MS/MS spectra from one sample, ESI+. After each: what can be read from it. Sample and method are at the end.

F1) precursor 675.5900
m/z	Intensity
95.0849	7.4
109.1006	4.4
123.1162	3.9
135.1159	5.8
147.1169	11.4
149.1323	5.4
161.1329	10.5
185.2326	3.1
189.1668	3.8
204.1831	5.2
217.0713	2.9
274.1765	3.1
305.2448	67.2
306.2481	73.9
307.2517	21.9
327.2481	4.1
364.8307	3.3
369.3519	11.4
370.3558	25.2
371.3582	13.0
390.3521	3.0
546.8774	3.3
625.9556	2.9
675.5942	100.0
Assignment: Small ions: 161.1329 C12H17+, 149.1323 C11H17+, 147.1169 C11H15+, 123.1162 C9H15+, 109.1006 C8H13+, 95.0849 C7H11+. RT = 1758 s

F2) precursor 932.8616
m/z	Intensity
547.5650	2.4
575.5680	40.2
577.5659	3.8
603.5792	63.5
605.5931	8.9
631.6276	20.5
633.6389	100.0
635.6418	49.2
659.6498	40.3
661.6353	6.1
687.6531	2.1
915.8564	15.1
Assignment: Best ion formula, uncertain: C59H114NO6+. RT = 1760 s

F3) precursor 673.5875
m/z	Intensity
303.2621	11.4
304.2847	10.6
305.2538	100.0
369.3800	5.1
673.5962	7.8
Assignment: The ion is C45H78NaO2+. Another ion of the same compound would help confirm this. Much of the strong signal is not assigned to this ion. RT = 1763 s

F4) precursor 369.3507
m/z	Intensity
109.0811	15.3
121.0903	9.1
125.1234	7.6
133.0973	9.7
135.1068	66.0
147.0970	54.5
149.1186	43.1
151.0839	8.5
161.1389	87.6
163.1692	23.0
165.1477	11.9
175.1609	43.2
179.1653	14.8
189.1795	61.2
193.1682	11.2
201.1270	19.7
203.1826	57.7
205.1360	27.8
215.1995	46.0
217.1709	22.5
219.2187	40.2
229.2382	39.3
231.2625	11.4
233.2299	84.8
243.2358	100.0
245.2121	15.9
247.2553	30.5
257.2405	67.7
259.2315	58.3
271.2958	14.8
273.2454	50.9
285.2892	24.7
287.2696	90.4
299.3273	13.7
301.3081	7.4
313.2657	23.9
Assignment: Best ion formula, uncertain: C27H45+. This scan alone may not settle the call. Much of the strong signal is not assigned to this ion. RT = 1766 s

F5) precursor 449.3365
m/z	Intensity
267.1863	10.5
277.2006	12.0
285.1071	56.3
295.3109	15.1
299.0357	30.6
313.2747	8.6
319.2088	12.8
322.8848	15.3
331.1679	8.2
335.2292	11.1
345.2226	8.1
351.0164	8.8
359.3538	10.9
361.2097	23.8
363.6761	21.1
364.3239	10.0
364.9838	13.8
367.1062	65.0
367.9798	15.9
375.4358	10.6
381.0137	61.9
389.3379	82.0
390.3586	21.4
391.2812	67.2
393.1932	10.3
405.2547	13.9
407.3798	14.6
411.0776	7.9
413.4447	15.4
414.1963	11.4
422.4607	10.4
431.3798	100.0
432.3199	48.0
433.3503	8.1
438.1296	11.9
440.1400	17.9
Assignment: Best ion formula, uncertain: C26H45N2O4+. This scan alone may not settle the call. Much of the strong signal is not assigned to this ion. RT = 1770 s

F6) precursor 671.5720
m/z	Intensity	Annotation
95.0852	1.9
109.1008	2.2
135.1165	2.8
147.1165	4.9	C11H15+
149.1325	2.3
161.1323	4.1	C12H17+
175.1479	2.4
303.2294	92.9	C18H32NaO2+
369.3512	13.9	C27H45+
671.5734	100.0	C45H76NaO2+ (precursor)
Assignment: Tentatively the lipid CE 18:2 (C45H76O2, [M+Na]+). RT = 1773 s

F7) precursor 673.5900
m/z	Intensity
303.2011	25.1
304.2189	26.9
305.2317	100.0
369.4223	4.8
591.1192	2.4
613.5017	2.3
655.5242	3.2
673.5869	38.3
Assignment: The ion is C45H78NaO2+. This scan alone may not settle the call. Much of the strong signal is not assigned to this ion. RT = 1776 s

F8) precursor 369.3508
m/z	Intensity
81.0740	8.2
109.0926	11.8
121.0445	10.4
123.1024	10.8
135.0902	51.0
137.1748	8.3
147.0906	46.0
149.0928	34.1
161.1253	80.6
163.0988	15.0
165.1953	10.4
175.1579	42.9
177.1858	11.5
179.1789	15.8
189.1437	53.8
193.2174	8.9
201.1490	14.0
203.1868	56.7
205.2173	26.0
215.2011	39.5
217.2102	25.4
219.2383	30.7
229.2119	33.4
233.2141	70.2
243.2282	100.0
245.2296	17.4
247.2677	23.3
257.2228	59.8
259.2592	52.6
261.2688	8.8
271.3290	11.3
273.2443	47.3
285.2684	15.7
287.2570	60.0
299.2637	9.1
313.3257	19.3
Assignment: The ion is C27H45+. This scan alone may not settle the call. Much of the strong signal is not assigned to this ion. RT = 1781 s

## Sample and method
Source: Homo sapiens
Acquired on: LTQ Velos ETD
Method: LC-MS/MS lipidomics positive mode
Clinical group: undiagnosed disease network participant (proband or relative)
Material: blood plasma
Title: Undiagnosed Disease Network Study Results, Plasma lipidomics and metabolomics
